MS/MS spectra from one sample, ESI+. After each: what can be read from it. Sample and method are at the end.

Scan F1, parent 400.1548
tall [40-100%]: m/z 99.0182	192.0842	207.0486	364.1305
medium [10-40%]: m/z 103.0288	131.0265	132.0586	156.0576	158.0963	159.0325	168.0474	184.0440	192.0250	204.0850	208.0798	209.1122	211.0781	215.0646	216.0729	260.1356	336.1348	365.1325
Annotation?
Formula candidates: C17H26N3O6S+, score 0.20. Small ions: 158.0963 C11H12N+, 99.0182 C3H3N2O2+. Retention 3.1 min.

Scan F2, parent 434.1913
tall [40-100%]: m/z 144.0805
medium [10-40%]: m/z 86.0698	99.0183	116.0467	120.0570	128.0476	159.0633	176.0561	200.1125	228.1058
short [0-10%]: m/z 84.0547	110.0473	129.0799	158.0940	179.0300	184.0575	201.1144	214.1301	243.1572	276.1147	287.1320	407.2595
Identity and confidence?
Small ions: 144.0805 C10H10N+, 99.0183 C3H3N2O2+. Retention 3.1 min.

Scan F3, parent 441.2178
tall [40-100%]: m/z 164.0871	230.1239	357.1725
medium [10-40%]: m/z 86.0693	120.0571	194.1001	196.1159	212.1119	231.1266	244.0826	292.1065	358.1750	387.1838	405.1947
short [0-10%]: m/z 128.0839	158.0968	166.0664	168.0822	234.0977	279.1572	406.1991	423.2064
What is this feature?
Mass differences fit 2 H2O to 405.1947, 3 H2O to 387.1838. Small ions: 158.0968 C11H12N+. Retention 2.6 min.

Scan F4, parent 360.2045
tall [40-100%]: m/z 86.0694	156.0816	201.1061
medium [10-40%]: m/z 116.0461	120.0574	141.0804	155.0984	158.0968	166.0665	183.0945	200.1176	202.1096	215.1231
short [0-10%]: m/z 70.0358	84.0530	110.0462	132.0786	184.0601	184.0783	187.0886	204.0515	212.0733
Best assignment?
Small ions: 158.0968 C11H12N+, 156.0816 C11H10N+. Retention 2.8 min.

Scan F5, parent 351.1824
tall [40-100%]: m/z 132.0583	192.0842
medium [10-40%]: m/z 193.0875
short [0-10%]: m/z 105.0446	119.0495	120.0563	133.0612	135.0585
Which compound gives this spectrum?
Tentative composition C20H23N4O2+. Much of the strong signal is not assigned to this ion. Retention 3.3 min.

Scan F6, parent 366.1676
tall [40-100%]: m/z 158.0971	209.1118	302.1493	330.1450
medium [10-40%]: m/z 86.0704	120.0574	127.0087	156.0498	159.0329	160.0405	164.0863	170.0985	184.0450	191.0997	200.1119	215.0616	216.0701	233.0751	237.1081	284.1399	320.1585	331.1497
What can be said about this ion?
Mass differences fit 2 H2O to 330.1450. Small ions: 158.0971 C11H12N+, 86.0704 C3H8N3+. Retention 3.1 min.

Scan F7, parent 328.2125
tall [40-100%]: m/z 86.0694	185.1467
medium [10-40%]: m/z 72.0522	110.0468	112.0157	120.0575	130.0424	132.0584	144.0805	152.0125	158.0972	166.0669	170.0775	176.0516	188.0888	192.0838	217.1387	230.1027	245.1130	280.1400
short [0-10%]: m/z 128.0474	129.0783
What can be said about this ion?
Not annotated. Retention 2.6 min.

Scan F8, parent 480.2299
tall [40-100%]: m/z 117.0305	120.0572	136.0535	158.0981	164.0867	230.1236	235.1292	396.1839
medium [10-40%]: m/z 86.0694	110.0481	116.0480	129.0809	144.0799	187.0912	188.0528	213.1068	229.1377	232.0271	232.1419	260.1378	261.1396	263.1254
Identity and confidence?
Small ions: 144.0799 C10H10N+. Retention 2.7 min.

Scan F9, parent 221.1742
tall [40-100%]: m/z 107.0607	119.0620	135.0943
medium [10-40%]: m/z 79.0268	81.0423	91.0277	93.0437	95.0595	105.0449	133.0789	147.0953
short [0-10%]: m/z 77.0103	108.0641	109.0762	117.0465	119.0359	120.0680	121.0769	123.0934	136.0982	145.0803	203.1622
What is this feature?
Small ions: 95.0595 C5H7N2+. Retention 3.6 min.

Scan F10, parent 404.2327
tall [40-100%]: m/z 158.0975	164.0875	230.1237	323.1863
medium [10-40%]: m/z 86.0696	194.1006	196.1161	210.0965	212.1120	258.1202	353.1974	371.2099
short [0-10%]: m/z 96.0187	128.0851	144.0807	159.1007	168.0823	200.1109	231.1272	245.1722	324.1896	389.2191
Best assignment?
Small ions: 144.0807 C10H10N+, 96.0187 C3H2N3O+. Retention 2.4 min.

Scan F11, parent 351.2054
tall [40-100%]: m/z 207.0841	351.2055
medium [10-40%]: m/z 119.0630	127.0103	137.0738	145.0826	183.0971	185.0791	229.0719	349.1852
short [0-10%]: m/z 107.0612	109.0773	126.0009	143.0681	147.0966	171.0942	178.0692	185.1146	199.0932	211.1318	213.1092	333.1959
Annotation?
Formula candidates: C14H31N4O4S+, score 0.16. Retention 3.9 min.

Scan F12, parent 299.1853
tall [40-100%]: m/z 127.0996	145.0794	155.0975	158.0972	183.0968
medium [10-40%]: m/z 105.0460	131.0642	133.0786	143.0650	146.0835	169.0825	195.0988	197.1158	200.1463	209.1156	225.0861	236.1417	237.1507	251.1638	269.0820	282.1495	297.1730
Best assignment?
Small ions: 158.0972 C11H12N+. Retention 3.8 min.

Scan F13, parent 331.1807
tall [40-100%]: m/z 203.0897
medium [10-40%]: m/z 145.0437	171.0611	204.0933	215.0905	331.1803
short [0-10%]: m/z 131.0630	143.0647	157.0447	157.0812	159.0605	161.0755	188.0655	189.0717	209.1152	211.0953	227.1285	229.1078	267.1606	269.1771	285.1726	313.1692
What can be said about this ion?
Formula candidates: C14H27N4O3S+, score 0.14. Retention 4.0 min.

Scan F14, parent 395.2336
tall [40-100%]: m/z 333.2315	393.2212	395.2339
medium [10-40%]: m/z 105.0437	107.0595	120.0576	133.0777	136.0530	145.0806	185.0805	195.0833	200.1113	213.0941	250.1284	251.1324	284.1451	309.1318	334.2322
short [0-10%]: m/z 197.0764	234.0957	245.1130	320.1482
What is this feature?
Tentative composition C24H31N2O3+. A better scan would help confirm this. Retention 3.7 min.

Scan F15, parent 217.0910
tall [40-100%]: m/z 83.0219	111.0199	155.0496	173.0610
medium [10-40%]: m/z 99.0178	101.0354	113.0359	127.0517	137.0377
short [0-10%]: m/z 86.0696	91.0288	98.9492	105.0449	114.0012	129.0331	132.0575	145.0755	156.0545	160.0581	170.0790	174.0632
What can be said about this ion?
No confident match or formula. Retention 2.8 min.

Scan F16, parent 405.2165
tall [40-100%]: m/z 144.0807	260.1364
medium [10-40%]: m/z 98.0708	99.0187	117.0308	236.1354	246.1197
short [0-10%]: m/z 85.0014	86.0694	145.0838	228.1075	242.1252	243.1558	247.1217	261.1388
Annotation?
Small ions: 144.0807 C10H10N+, 99.0187 C3H3N2O2+, 98.0708 C4H8N3+. Retention 2.8 min.

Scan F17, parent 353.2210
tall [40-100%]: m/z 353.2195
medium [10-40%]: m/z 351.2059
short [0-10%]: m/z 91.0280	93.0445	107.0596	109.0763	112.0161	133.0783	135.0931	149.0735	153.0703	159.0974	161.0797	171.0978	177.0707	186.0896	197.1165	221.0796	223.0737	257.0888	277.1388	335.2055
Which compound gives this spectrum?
Tentative composition C20H30N2NaO2+. A better scan would help confirm this. Retention 3.9 min.

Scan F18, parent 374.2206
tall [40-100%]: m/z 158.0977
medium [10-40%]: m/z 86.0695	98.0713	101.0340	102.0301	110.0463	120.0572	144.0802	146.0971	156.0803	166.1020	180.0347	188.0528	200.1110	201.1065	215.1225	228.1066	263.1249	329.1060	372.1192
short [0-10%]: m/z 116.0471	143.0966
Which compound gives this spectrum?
Small ions: 156.0803 C11H10N+, 146.0971 C10H12N+, 144.0802 C10H10N+, 101.0340 C3H5N2O2+. Retention 2.9 min.

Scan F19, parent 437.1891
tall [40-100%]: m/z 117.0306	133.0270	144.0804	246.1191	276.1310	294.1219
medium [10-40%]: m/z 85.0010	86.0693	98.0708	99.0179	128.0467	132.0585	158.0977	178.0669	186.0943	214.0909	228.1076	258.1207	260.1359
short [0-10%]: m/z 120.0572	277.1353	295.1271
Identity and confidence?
Small ions: 144.0804 C10H10N+, 98.0708 C4H8N3+. Retention 2.9 min.

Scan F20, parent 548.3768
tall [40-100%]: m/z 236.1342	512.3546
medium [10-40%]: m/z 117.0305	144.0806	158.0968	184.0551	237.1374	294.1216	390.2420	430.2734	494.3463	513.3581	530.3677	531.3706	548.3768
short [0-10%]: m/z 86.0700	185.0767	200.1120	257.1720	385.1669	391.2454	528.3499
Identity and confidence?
Mass differences fit 2 H2O to 512.3546. Small ions: 158.0968 C11H12N+, 144.0806 C10H10N+. Retention 3.5 min.

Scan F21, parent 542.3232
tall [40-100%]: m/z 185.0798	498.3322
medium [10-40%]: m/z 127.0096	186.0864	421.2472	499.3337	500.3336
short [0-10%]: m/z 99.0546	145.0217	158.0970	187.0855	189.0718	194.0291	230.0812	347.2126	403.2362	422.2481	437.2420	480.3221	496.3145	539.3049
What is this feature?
Mass differences fit CO2 to 498.3322. Small ions: 158.0970 C11H12N+. Retention 3.4 min.

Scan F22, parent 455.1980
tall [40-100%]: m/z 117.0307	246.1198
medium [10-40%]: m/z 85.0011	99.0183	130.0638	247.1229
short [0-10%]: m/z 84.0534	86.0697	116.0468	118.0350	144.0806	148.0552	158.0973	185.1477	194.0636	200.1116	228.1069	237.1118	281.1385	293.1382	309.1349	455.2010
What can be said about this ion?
Small ions: 158.0973 C11H12N+, 99.0183 C3H3N2O2+. Retention 2.5 min.

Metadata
Source: Tricholoma murrillianum
Mass spectrometer: impact HD
This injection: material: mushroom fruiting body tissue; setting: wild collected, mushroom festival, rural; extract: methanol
Title: Mount Pisgah Mushrooms 2019 Samples
MassIVE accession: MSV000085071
